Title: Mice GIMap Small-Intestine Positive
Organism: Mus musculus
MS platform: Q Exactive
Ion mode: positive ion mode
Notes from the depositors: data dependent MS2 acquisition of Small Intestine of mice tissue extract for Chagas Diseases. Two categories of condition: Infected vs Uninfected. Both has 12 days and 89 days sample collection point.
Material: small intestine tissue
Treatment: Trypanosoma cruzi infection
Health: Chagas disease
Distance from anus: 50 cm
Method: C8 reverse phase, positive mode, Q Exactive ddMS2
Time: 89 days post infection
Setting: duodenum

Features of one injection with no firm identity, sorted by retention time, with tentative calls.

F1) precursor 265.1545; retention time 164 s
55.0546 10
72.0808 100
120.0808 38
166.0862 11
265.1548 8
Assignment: Likely Valylphenylalanine, CC(C)C(N)C(=O)NC(Cc1ccccc1)C(=O)O or a close isomer (C14H20N2O3, [M+H]+). Class: Carboxylic acids and derivatives. Confidence 0.77.
Fragment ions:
  265.1548 precursor
  166.0862 C9H12NO2+ loss of C5H9NO
  120.0808 C8H10N+
  72.0808 C4H10N+
  55.0546 C4H7+
Candidates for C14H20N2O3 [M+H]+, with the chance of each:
  0.77 Valylphenylalanine, CC(C)C(N)C(=O)NC(Cc1ccccc1)C(=O)O
  0.23 not listed

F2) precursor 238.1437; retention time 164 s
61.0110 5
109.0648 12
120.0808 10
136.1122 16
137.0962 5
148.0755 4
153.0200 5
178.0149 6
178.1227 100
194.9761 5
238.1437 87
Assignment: C13H20NO3+; most likely C13H19NO3 as [M+H]+. No structure assigned. Confidence 0.84.
Fragment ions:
  238.1437 precursor
  178.1227 C11H16NO+ loss of C2H4O2
  148.0755 C9H10NO+ loss of C4H10O2
  137.0962 C9H13O+
  136.1122 C9H14N+
  120.0808 C8H10N+
  109.0648 C7H9O+

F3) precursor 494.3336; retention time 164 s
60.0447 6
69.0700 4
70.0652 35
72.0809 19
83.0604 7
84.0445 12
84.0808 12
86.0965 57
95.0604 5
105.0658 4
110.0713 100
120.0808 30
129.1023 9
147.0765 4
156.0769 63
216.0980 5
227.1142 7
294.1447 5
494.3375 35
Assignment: C25H44N5O5+; most likely C25H43N5O5 as [M+H]+. No structure assigned. Confidence 0.80.
Fragment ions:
  494.3375 precursor
  294.1447 C14H20N3O4+
  227.1142 C9H15N4O3+
  216.0980 C8H14N3O4+
  156.0769 C6H10N3O2+
  147.0765 C5H11N2O3+
  129.1023 C6H13N2O+
  120.0808 C8H10N+
  110.0713 C5H8N3+
  105.0658 C3H9N2O2+
  95.0604 C5H7N2+
  86.0965 C5H12N+
  84.0808 C5H10N+
  84.0445 C4H6NO+
  83.0604 C4H7N2+
  72.0809 C4H10N+
  70.0652 C4H8N+
  69.0700 C5H9+
  60.0447 C2H6NO+
Candidates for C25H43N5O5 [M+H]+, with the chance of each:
  0.06 CC(C)CCCCCCCC(=O)NC(CC(C)C)C(=O)NCC(=O)NC(Cc1cnc[nH]1)C(=O)O (in silico)
  0.06 CCCCCCCCCCCCCC(=O)NCC(=O)NC(C)C(=O)NC(Cc1cnc[nH]1)C(=O)O
  0.03 CCCCCCCCCCCCCC(=O)NC(C)C(=O)NCC(=O)NC(Cc1cnc[nH]1)C(=O)O (in silico)
  0.03 CC(C)CCCCCCCCCCC(=O)NC(CCC(N)=O)C(=O)NC(Cc1cnc[nH]1)C(=O)O (in silico)
  0.82 not listed

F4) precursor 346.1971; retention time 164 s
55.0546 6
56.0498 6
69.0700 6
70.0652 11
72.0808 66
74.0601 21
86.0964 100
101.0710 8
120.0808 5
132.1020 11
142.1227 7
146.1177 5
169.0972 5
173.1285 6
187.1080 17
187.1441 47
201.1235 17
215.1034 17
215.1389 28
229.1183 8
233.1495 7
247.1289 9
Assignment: Tentatively Val-Asp-Ile, CCC(C)C(NC(=O)C(CC(=O)O)NC(=O)C(N)C(C)C)C(=O)O or a related isomer (C15H27N3O6, [M+H]+). Confidence 0.51.
Fragment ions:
  247.1289 C10H19N2O5+ loss of C5H9NO
  233.1495 C10H21N2O4+
  229.1183 C10H17N2O4+
  215.1389 C10H19N2O3+
  215.1034 C9H15N2O4+
  201.1235 C9H17N2O3+
  187.1441 C9H19N2O2+
  187.1080 C8H15N2O3+
  173.1285 C8H17N2O2+
  169.0972 C8H13N2O2+
  146.1177 C7H16NO2+
  142.1227 C8H16NO+
  132.1020 C6H14NO2+
  120.0808 C8H10N+
  101.0710 C4H9N2O+
  86.0964 C5H12N+
  74.0601 C3H8NO+
  72.0808 C4H10N+
  70.0652 C4H8N+
  69.0700 C5H9+
  56.0498 C3H6N+
  55.0546 C4H7+
Candidates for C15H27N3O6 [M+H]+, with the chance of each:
  0.20 Val-Asp-Ile, CCC(C)C(NC(=O)C(CC(=O)O)NC(=O)C(N)C(C)C)C(=O)O
  0.03 Ile-Asp-Val, CCC(C)C(N)C(=O)NC(CC(=O)O)C(=O)NC(C(=O)O)C(C)C
  0.77 not listed

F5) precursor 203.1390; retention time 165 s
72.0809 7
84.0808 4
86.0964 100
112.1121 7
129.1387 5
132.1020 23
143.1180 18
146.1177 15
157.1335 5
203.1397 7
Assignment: Tentatively methyl (2S)-2-[(2-aminoacetyl)amino]-4-methylpentanoate, COC(=O)C(CC(C)C)NC(=O)CN or a related isomer (C9H18N2O3, [M+H]+). Class: Carboxylic acids and derivatives. Confidence 0.62.
Fragment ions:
  203.1397 precursor
  157.1335 C8H17N2O+ loss of CH2O2
  146.1177 C7H16NO2+ loss of C2H3NO
  143.1180 C7H15N2O+ loss of C2H4O2
  132.1020 C6H14NO2+ loss of C3H5NO
  129.1387 C7H17N2+ loss of C2H2O3
  112.1121 C7H14N+ loss of C2H5NO3
  86.0964 C5H12N+
  84.0808 C5H10N+
  72.0809 C4H10N+
Candidates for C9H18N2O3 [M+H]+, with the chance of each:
  0.62 methyl (2S)-2-[(2-aminoacetyl)amino]-4-methylpentanoate, COC(=O)C(CC(C)C)NC(=O)CN
  0.03 methyl (2S,3S)-2-[(2-aminoacetyl)amino]-3-methylpentanoate, CCC(C)C(NC(=O)CN)C(=O)OC
  0.35 not listed

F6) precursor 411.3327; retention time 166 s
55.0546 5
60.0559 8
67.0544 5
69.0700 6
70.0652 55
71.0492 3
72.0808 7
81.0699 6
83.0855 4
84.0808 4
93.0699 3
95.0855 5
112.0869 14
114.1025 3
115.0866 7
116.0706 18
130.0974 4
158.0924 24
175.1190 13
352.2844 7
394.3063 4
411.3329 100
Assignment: Tentatively the lipid FA 16:1 amide of arginine (C22H42N4O3, [M+H]+). Confidence 0.79.
Fragment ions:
  411.3329 precursor
  394.3063 C22H40N3O3+ loss of NH3
  352.2844 C21H38NO3+ loss of CH5N3
  175.1190 C6H15N4O2+
  158.0924 C6H12N3O2+
  130.0974 C5H12N3O+
  116.0706 C5H10NO2+
  115.0866 C5H11N2O+
  114.1025 C5H12N3+
  112.0869 C5H10N3+
  95.0855 C7H11+
  93.0699 C7H9+
  84.0808 C5H10N+
  83.0855 C6H11+
  81.0699 C6H9+
  72.0808 C4H10N+
  71.0492 C4H7O+
  70.0652 C4H8N+
  69.0700 C5H9+
  67.0544 C5H7+
  55.0546 C4H7+

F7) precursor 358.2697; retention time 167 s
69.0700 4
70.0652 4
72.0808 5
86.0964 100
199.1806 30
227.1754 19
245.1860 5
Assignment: C18H36N3O4+; most likely C18H35N3O4 as [M+H]+. No structure assigned. Confidence 0.98.
Fragment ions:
  245.1860 C12H25N2O3+
  227.1754 C12H23N2O2+
  199.1806 C11H23N2O+
  86.0964 C5H12N+
  72.0808 C4H10N+
  70.0652 C4H8N+
  69.0700 C5H9+
Candidates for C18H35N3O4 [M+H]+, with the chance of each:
  0.15 Leu-leu-leu, CC(C)CC(N)C(=O)NC(CC(C)C)C(=O)NC(CC(C)C)C(=O)O
  0.04 Ile-Ile-Ile, CCC(C)C(N)C(=O)NC(C(=O)NC(C(=O)O)C(C)CC)C(C)CC
  0.81 not listed

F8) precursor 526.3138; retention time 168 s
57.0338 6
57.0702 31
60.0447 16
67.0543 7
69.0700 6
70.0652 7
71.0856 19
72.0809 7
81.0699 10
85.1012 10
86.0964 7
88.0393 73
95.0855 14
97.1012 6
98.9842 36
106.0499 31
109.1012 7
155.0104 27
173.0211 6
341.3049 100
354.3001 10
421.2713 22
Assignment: Tentatively the lipid LPS 18:0 (C24H48NO9P, [M+H]+). Confidence 0.70.
Fragment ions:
  421.2713 C21H42O6P+
  354.3001 C21H40NO3+
  341.3049 C21H41O3+
  173.0211 C3H10O6P+
  155.0104 C3H8O5P+
  109.1012 C8H13+
  106.0499 C3H8NO3+
  98.9842 H4O4P+
  97.1012 C7H13+
  95.0855 C7H11+
  88.0393 C3H6NO2+
  86.0964 C5H12N+
  85.1012 C6H13+
  81.0699 C6H9+
  72.0809 C4H10N+
  71.0856 C5H11+
  70.0652 C4H8N+
  69.0700 C5H9+
  67.0543 C5H7+
  60.0447 C2H6NO+
  57.0702 C4H9+
  57.0338 C3H5O+

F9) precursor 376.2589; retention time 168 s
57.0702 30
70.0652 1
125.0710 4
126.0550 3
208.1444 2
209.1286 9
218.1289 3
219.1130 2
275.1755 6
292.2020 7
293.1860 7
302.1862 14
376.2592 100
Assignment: Likely CC(C)(C)C(=O)Nc1cc(NC(=O)C(C)(C)C)cc(NC(=O)C(C)(C)C)c1 (C21H33N3O3, [M+H]+). Class: Benzene and substituted derivatives. Confidence 0.75.
Fragment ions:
  376.2592 precursor
  302.1862 C17H24N3O2+ loss of C4H10O
  293.1860 C16H25N2O3+ loss of C5H9N
  292.2020 C16H26N3O2+ from *Nc1cc(NC(=O)C(C)(C)C)cc(NC(=O)C(C)(C)C)c1
  275.1755 C16H23N2O2+ from *c1cc(NC(=O)C(C)(C)C)cc(NC(=O)C(C)(C)C)c1
  219.1130 C12H15N2O2+
  218.1289 C12H16N3O+
  209.1286 C11H17N2O2+
  208.1444 C11H18N3O+
  126.0550 C6H8NO2+
  125.0710 C6H9N2O+
  70.0652 C4H8N+
  57.0702 C4H9+ from *C(C)(C)C
Candidates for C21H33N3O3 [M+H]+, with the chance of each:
  0.75 CC(C)(C)C(=O)Nc1cc(NC(=O)C(C)(C)C)cc(NC(=O)C(C)(C)C)c1
  0.25 not listed

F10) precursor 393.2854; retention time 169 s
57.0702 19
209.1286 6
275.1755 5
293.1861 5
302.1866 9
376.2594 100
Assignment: Tentatively CC(C)(C)C(=O)Nc1cc(NC(=O)C(C)(C)C)cc(NC(=O)C(C)(C)C)c1 (C21H33N3O3, [M+NH4]+). Class: Benzene and substituted derivatives. Confidence 0.58.
Fragment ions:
  376.2594 C21H34N3O3+ loss of NH3
  293.1861 C16H25N2O3+
  275.1755 C16H23N2O2+
  209.1286 C11H17N2O2+
  57.0702 C4H9+
Candidates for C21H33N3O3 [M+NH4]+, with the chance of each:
  0.58 CC(C)(C)C(=O)Nc1cc(NC(=O)C(C)(C)C)cc(NC(=O)C(C)(C)C)c1
  0.42 not listed

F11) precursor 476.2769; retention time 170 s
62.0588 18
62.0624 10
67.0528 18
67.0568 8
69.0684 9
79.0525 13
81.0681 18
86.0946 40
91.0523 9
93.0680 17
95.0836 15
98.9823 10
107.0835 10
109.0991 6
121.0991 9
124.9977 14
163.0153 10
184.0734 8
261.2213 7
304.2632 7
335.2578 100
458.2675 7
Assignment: Ion formula C23H43NO7P+; adduct and structure open.

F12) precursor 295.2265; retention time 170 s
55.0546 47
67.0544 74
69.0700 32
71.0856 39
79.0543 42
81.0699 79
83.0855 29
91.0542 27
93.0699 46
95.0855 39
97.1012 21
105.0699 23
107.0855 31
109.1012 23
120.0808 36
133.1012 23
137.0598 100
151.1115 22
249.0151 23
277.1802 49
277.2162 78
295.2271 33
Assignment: Losses from the precursor: H2O to 277.2162. Small ions: 151.1115 C10H15O+, 133.1012 C10H13+, 109.1012 C8H13+, 107.0855 C8H11+, 105.0699 C8H9+, 97.1012 C7H13+, 95.0855 C7H11+, 93.0699 C7H9+, 91.0542 C7H7+, 83.0855 C6H11+, 81.0699 C6H9+, 79.0543 C6H7+, 71.0856 C5H11+, 69.0700 C5H9+, 67.0544 C5H7+, 55.0546 C4H7+. Commonly read as 91.0542 (benzyl or tropylium), though other structures fit.

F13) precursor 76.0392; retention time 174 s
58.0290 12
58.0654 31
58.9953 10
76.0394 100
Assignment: C2H6NO2+; most likely C2H5NO2 as [M+H]+. No structure assigned.

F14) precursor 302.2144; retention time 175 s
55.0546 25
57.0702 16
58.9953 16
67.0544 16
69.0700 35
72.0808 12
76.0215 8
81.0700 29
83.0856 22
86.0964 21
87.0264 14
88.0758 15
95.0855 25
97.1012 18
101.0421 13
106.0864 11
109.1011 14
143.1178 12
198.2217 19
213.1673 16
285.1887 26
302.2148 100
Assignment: Tentatively 2-dodecyl-1,3-thiazolidine-4-carboxylic acid, CCCCCCCCCCCCC1NC(C(=O)O)CS1 or a related isomer (C16H31NO2S, [M+H]+). Class: Carboxylic acids and derivatives. Confidence 0.51.
Fragment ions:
  302.2148 precursor
  285.1887 C16H29O2S+ loss of NH3
  213.1673 C13H25S+ loss of C3H7NO2
  198.2217 C13H28N+
  109.1011 C8H13+
  106.0864 C4H12NO2+
  101.0421 C5H9S+
  97.1012 C7H13+
  95.0855 C7H11+
  88.0758 C4H10NO+
  87.0264 C4H7S+
  86.0964 C5H12N+
  83.0856 C6H11+
  81.0700 C6H9+
  76.0215 C2H6NS+
  72.0808 C4H10N+
  69.0700 C5H9+
  67.0544 C5H7+
  58.9953 C2H3S+
  57.0702 C4H9+
  55.0546 C4H7+
Candidates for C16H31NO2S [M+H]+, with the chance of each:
  0.44 2-dodecyl-1,3-thiazolidine-4-carboxylic acid, CCCCCCCCCCCCC1NC(C(=O)O)CS1
  0.04 CCCCCCCCCCC(C)C1NC(C(=O)O)CS1 (in silico)
  0.52 not listed

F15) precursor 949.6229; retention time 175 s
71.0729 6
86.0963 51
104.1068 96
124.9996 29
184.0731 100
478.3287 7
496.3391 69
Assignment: Small ions: 104.1068 C5H14NO+, 86.0963 C5H12N+. Commonly read as 104.1068 (choline), though other structures fit.

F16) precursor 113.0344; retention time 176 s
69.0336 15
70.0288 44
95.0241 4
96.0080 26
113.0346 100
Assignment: Tentatively Uracil, O=c1cc[nH]c(=O)[nH]1 or a related isomer (C4H4N2O2, [M+H]+). Class: Diazines. Confidence 0.58.
Fragment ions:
  113.0346 precursor
  96.0080 C4H2NO2+ loss of NH3
  95.0241 C4H3N2O+ loss of H2O
  70.0288 C3H4NO+ loss of HNCO
Candidates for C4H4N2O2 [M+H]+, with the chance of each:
  0.40 Uracil, O=c1cc[nH]c(=O)[nH]1
  0.60 not listed

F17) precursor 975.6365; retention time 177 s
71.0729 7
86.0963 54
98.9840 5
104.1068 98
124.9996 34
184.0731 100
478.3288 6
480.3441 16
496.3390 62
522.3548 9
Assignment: Small ions: 104.1068 C5H14NO+, 86.0963 C5H12N+. Commonly read as 104.1068 (choline), though other structures fit.

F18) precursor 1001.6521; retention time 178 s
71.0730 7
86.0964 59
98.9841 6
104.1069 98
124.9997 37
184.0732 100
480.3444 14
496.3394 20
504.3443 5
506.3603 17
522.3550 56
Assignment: Small ions: 104.1069 C5H14NO+, 86.0964 C5H12N+. Commonly read as 104.1069 (choline), though other structures fit.

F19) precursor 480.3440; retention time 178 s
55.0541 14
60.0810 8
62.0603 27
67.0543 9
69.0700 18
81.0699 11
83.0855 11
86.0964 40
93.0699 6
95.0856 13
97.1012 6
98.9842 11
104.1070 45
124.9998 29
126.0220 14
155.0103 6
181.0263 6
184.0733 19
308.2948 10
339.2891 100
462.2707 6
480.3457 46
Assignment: Probably LPC O-16:1, C24H50NO6P, as [M+H]+. Confidence 0.84.
Fragment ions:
  480.3457 precursor
  339.2891 C21H39O3+
  308.2948 C20H38NO+
  184.0733 C5H15NO4P+
  181.0263 C5H10O5P+
  155.0103 C3H8O5P+
  124.9998 C2H6O4P+
  104.1070 C5H14NO+
  98.9842 H4O4P+
  97.1012 C7H13+
  95.0856 C7H11+
  93.0699 C7H9+
  86.0964 C5H12N+
  83.0855 C6H11+
  81.0699 C6H9+
  69.0700 C5H9+
  67.0543 C5H7+
  62.0603 C2H8NO+
  60.0810 C3H10N+
  55.0541 C4H7+

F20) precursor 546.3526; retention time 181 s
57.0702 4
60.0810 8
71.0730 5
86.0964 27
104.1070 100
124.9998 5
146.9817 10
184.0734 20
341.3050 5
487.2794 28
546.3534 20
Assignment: C26H54NNaO7P+; most likely C26H54NO7P as [M+Na]+. No structure assigned. Class: Glycerophospholipids. Confidence 0.98.
Fragment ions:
  546.3534 precursor
  487.2794 C23H45NaO7P+ loss of C3H9N
  341.3050 C21H41O3+
  146.9817 C2H5NaO4P+
  104.1070 C5H14NO+
  86.0964 C5H12N+
  60.0810 C3H10N+
  57.0702 C4H9+

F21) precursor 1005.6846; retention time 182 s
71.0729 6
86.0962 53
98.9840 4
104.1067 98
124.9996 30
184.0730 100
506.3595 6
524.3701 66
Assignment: Small ions: 104.1067 C5H14NO+, 86.0962 C5H12N+. Commonly read as 104.1067 (choline), though other structures fit.

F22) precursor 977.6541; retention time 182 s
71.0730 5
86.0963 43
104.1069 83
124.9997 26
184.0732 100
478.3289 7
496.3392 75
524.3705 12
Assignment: Small ions: 104.1069 C5H14NO+, 86.0963 C5H12N+. Commonly read as 104.1069 (choline), though other structures fit.
